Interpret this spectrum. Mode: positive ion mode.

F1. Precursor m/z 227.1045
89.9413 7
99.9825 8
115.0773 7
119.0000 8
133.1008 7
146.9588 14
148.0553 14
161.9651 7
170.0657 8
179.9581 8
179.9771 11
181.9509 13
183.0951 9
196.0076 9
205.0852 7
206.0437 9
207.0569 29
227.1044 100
By mass alone: 133.1008 C10H13+. Elutes at 60 s.

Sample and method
Source: Homo sapiens
Acquired on: maXis
Treatment: diet with fewer than 10 types of plants
Method: maXis QTOF LC-MS
Title: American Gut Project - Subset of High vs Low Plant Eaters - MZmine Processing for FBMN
